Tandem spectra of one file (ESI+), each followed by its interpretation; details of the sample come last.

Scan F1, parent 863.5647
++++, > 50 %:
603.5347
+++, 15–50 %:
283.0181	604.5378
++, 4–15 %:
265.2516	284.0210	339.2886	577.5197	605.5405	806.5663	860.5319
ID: Likely formula C45H83O13P ([M+H]+, ion C45H84O13P+). Confidence 0.81. It comes off at 548 s.
Assigned peaks: m/z 603.5347 C39H71O4+; m/z 577.5197 C37H69O4+; m/z 339.2886 C21H39O3+; m/z 265.2516 C18H33O+

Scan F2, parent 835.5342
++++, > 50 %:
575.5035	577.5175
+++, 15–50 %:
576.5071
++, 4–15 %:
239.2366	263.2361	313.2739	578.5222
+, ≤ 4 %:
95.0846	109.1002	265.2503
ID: A weak lead: PI 34:2, C43H79O13P, [M+H]+. Confidence 0.63. It comes off at 554 s.
Assigned peaks: m/z 577.5175 C37H69O4+; m/z 575.5035 C37H67O4+; m/z 313.2739 C19H37O3+; m/z 263.2361 C18H31O+; m/z 239.2366 C16H31O+

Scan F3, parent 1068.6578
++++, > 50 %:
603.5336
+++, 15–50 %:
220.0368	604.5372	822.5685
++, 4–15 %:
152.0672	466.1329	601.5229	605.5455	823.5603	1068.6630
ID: Likely formula C53H98NO18P ([M+H]+, ion C53H99NO18P+). Confidence 0.77. It comes off at 557 s.
Chance of each structure for C53H98NO18P [M+H]+: CCCCCCCCC=CCCCCCCCC(=O)OCC(COP(=O)(O)OCCNCC1(O)OCC(O)C(OC2OC(CO)C(O)C(O)C2O)C1O)OC(=O)CCCCCCCC=CCCCCCCCC (in silico) (13%); not listed (87%)
Assigned peaks: m/z 1068.6630 precursor; m/z 605.5455 C39H73O4+; m/z 603.5336 C39H71O4+; m/z 220.0368 C7H11NO5P+

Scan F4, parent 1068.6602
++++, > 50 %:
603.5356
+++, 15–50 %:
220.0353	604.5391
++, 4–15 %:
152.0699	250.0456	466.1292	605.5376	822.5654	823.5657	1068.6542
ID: Likely formula C53H98NO18P ([M+H]+, ion C53H99NO18P+). Confidence 0.77. It comes off at 560 s.
Chance of each structure for C53H98NO18P [M+H]+: CCCCCCCCC=CCCCCCCCC(=O)OCC(COP(=O)(O)OCCNCC1(O)OCC(O)C(OC2OC(CO)C(O)C(O)C2O)C1O)OC(=O)CCCCCCCC=CCCCCCCCC (in silico) (13%); not listed (87%)
Assigned peaks: m/z 1068.6542 precursor; m/z 603.5356 C39H71O4+; m/z 250.0456 C8H13NO6P+; m/z 220.0353 C7H11NO5P+; m/z 152.0699 C8H10NO2+

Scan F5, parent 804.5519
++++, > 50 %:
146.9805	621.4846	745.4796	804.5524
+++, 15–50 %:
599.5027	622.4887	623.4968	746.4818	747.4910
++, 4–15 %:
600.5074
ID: A weak lead: PC 36:4, C44H80NO8P, [M+Na]+. Confidence 0.60. It comes off at 561 s.
Assigned peaks: m/z 804.5524 precursor; m/z 747.4910 C41H73NaO8P+ (loss of C3H7N); m/z 745.4796 C41H71NaO8P+ (loss of C3H9N); m/z 599.5027 C39H67O4+; m/z 146.9805 C2H5NaO4P+

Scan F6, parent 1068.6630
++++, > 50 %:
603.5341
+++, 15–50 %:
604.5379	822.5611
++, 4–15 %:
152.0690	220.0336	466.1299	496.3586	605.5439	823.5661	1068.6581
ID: Likely formula C53H98NO18P ([M+H]+, ion C53H99NO18P+). This scan alone may not settle the call. Confidence 0.72. It comes off at 568 s.
Chance of each structure for C53H98NO18P [M+H]+: CCCCCCCCC=CCCCCCCCC(=O)OCC(COP(=O)(O)OCCNCC1(O)OCC(O)C(OC2OC(CO)C(O)C(O)C2O)C1O)OC(=O)CCCCCCCC=CCCCCCCCC (in silico) (10%); not listed (90%)
Assigned peaks: m/z 1068.6581 precursor; m/z 603.5341 C39H71O4+

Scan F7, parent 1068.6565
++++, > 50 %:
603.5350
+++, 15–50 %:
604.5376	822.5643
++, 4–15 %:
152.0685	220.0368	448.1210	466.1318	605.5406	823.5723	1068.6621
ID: Likely formula C53H98NO18P ([M+H]+, ion C53H99NO18P+). Confidence 0.77. It comes off at 571 s.
Chance of each structure for C53H98NO18P [M+H]+: CCCCCCCCC=CCCCCCCCC(=O)OCC(COP(=O)(O)OCCNCC1(O)OCC(O)C(OC2OC(CO)C(O)C(O)C2O)C1O)OC(=O)CCCCCCCC=CCCCCCCCC (in silico) (13%); not listed (87%)
Assigned peaks: m/z 1068.6621 precursor; m/z 822.5643 C39H85NO14P+; m/z 603.5350 C39H71O4+; m/z 220.0368 C7H11NO5P+

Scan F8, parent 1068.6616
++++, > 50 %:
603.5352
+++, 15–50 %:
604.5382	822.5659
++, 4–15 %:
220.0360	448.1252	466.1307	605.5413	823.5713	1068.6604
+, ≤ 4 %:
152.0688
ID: Likely formula C53H98NO18P ([M+H]+, ion C53H99NO18P+). Confidence 0.77. It comes off at 574 s.
Chance of each structure for C53H98NO18P [M+H]+: CCCCCCCCC=CCCCCCCCC(=O)OCC(COP(=O)(O)OCCNCC1(O)OCC(O)C(OC2OC(CO)C(O)C(O)C2O)C1O)OC(=O)CCCCCCCC=CCCCCCCCC (in silico) (13%); not listed (87%)
Assigned peaks: m/z 1068.6604 precursor; m/z 603.5352 C39H71O4+; m/z 220.0360 C7H11NO5P+

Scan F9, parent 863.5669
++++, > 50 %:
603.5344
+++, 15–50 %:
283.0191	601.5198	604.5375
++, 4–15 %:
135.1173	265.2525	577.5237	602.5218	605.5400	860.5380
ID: Likely formula C45H83O13P ([M+H]+, ion C45H84O13P+). Confidence 0.80. It comes off at 578 s.
Assigned peaks: m/z 603.5344 C39H71O4+; m/z 602.5218 C39H70O4+•; m/z 601.5198 C39H69O4+; m/z 283.0191 C8H12O9P+; m/z 265.2525 C18H33O+; m/z 135.1173 C10H15+

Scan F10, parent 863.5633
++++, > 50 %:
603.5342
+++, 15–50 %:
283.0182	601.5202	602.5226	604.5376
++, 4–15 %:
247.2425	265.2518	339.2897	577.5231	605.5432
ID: Likely formula C45H83O13P ([M+H]+, ion C45H84O13P+). Confidence 0.80. It comes off at 584 s.
Assigned peaks: m/z 603.5342 C39H71O4+; m/z 601.5202 C39H69O4+; m/z 339.2897 C21H39O3+; m/z 265.2518 C18H33O+; m/z 247.2425 C18H31+

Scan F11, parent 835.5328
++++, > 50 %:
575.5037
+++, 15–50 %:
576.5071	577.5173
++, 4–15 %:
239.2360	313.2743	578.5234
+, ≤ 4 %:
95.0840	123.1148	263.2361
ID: A weak lead: PI 34:2, C43H79O13P, [M+H]+. Confidence 0.64. It comes off at 586 s.
Assigned peaks: m/z 577.5173 C37H69O4+; m/z 575.5037 C37H67O4+; m/z 313.2743 C19H37O3+; m/z 239.2360 C16H31O+

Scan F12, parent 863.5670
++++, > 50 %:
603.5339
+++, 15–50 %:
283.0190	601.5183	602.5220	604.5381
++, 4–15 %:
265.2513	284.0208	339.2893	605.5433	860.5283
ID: Likely formula C45H83O13P ([M+H]+, ion C45H84O13P+). Confidence 0.79. It comes off at 587 s.
Assigned peaks: m/z 603.5339 C39H71O4+; m/z 601.5183 C39H69O4+; m/z 339.2893 C21H39O3+; m/z 283.0190 C8H12O9P+; m/z 265.2513 C18H33O+

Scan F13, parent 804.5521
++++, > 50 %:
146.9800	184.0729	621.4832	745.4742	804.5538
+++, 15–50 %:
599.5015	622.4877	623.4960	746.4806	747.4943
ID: The ion is C44H80NNaO8P+. Class: Glycerophospholipids. Confidence 0.98. It comes off at 596 s.
Assigned peaks: m/z 804.5538 precursor; m/z 746.4806 C41H72NaO8P+•; m/z 745.4742 C41H71NaO8P+ (loss of C3H9N)

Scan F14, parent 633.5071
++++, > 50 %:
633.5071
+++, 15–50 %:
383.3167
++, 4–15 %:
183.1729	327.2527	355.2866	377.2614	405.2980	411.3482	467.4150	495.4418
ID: The ion is C37H70NaO6+. This scan alone may not settle the call. It comes off at 597 s.

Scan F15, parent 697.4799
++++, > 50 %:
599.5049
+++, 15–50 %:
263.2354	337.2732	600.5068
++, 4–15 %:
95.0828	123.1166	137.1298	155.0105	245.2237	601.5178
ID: A weak lead: PA 36:4, C39H69O8P, [M+H]+. Confidence 0.52. It comes off at 599 s.
Assigned peaks: m/z 601.5178 C39H69O4+ (loss of HO4P); m/z 599.5049 C39H67O4+ (loss of H3PO4); m/z 337.2732 C21H37O3+; m/z 263.2354 C18H31O+; m/z 155.0105 C3H8O5P+; m/z 123.1166 C9H15+

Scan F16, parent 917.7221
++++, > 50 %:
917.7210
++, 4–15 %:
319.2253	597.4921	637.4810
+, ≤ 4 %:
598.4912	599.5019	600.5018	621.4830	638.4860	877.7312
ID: Ion formula probably C57H98NaO7+. It comes off at 599 s.
Assigned peaks: m/z 917.7210 precursor; m/z 319.2253 C20H31O3+

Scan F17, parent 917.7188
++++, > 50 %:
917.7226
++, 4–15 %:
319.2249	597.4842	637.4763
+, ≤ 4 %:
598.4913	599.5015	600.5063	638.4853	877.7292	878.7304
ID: Ion formula probably C57H98NaO7+. It comes off at 609 s.
Assigned peaks: m/z 917.7226 precursor; m/z 877.7292 C57H97O6+ (loss of HNaO); m/z 637.4763 C39H66NaO5+

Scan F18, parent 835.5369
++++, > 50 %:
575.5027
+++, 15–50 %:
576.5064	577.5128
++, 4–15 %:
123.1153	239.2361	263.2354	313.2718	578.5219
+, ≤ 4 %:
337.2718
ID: A weak lead: PI 34:2, C43H79O13P, [M+H]+. Confidence 0.64. It comes off at 619 s.
Assigned peaks: m/z 575.5027 C37H67O4+; m/z 313.2718 C19H37O3+; m/z 263.2354 C18H31O+; m/z 239.2361 C16H31O+

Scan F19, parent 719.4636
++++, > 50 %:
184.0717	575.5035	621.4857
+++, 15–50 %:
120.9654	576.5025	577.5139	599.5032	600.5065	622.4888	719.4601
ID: Mass differences fit H3PO4 to 621.4857. It comes off at 620 s.

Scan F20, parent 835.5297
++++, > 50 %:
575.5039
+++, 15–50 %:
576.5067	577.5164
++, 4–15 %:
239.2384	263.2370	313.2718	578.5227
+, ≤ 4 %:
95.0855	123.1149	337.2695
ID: A weak lead: PI 34:2, C43H79O13P, [M+H]+. Confidence 0.64. It comes off at 623 s.
Assigned peaks: m/z 577.5164 C37H69O4+; m/z 575.5039 C37H67O4+; m/z 313.2718 C19H37O3+; m/z 263.2370 C18H31O+

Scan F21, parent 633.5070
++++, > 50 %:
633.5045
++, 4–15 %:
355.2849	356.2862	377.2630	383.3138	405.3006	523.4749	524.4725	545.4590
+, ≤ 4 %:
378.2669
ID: The ion is C37H70NaO6+. This scan alone may not settle the call. It comes off at 627 s.

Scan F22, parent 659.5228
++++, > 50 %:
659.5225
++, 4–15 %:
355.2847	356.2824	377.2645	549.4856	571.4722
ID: Ion formula probably C39H72NaO6+. It comes off at 633 s.
Assigned peaks: m/z 659.5225 precursor; m/z 571.4722 C37H63O4+ (loss of C2H9NaO2); m/z 377.2645 C21H38NaO4+; m/z 355.2847 C21H39O4+

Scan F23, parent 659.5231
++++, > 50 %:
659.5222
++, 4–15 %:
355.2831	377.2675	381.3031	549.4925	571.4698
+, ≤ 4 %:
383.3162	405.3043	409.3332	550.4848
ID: The ion is C39H72NaO6+. This scan alone may not settle the call. It comes off at 635 s.

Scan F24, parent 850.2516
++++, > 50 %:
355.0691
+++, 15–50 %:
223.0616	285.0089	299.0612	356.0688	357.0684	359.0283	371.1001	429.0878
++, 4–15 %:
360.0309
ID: Likely siloxane background ion. Confidence 0.95. It comes off at 658 s.

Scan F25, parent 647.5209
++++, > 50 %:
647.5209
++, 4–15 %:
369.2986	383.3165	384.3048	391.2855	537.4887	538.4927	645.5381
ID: Ion formula probably C38H72NaO6+. It comes off at 694 s.
Assigned peaks: m/z 647.5209 precursor; m/z 537.4887 C34H65O4+; m/z 383.3165 C23H43O4+; m/z 369.2986 C22H41O4+

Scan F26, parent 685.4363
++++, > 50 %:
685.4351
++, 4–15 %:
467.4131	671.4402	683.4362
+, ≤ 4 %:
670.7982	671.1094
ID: The ion is C42H63NaO4P+. This ion alone may not settle the call. It comes off at 704 s.

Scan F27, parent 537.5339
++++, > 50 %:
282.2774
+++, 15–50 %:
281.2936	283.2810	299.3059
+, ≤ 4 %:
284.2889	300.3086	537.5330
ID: [M+H]+ of C34H68N2O2; a weak lead is N-[2-(hexadecanoylamino)ethyl]hexadecanamide, CCCCCCCCCCCCCCCC(=O)NCCNC(=O)CCCCCCCCCCCCCCC or something close to it. Class: Fatty Acyls. Confidence 0.68. It comes off at 717 s.
Chance of each structure for C34H68N2O2 [M+H]+: N-[2-(hexadecanoylamino)ethyl]hexadecanamide, CCCCCCCCCCCCCCCC(=O)NCCNC(=O)CCCCCCCCCCCCCCC (68%); not listed (32%)
Assigned peaks: m/z 537.5330 precursor; m/z 299.3059 C18H39N2O+; m/z 282.2774 C18H36NO+; m/z 281.2936 C18H37N2+

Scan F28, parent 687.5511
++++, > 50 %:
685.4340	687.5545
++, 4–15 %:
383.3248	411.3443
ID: The ion is C41H76NaO6+. This scan alone may not settle the call. It comes off at 733 s.

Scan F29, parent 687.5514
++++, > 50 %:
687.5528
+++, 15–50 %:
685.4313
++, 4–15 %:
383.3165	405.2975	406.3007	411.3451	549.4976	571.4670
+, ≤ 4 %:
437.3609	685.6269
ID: The ion is C41H76NaO6+. Class: Glycerolipids. Confidence 0.92. It comes off at 737 s.
Assigned peaks: m/z 687.5528 precursor; m/z 571.4670 C35H64NaO4+; m/z 383.3165 C23H43O4+

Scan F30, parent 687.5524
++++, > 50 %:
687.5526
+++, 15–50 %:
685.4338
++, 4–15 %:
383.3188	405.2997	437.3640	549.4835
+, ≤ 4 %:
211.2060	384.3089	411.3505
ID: Ion formula probably C41H76NaO6+. It comes off at 738 s.

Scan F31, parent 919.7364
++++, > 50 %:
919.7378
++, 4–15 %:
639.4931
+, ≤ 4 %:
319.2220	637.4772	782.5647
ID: Ion formula probably C57H100NaO7+. It comes off at 766 s.
Assigned peaks: m/z 919.7378 precursor; m/z 319.2220 C18H32NaO3+

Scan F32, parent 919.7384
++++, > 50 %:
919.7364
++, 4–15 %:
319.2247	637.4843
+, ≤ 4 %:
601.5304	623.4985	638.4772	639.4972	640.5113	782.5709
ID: Ion formula probably C57H100NaO7+. It comes off at 768 s.
Assigned peaks: m/z 919.7364 precursor; m/z 637.4843 C41H65O5+

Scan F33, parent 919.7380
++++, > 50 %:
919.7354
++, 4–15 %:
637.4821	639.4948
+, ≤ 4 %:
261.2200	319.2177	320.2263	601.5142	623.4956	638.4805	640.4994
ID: Ion formula probably C57H100NaO7+. It comes off at 772 s.
Assigned peaks: m/z 919.7354 precursor; m/z 640.4994 C39H69NaO5+•; m/z 637.4821 C41H65O5+; m/z 623.4956 C39H68NaO4+; m/z 261.2200 C18H29O+

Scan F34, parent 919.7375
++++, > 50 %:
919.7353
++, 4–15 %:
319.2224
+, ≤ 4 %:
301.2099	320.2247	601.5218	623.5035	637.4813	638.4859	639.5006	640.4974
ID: Likely formula C57H100O7 ([M+Na]+, ion C57H100NaO7+). Confidence 0.87. It comes off at 774 s.
Assigned peaks: m/z 919.7353 precursor; m/z 640.4974 C39H69NaO5+•; m/z 623.5035 C41H67O4+; m/z 319.2224 C18H32NaO3+

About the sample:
Mass spectrometer: maXis
Sample metadata: run type: blank; method: C18 RP-UHPLC, positive mode, maXis Impact
Title: GFOP - Food - Plate23 candy complex
Tags: Global FoodOmics, GFOP, food, candy, complex foods, metabolome
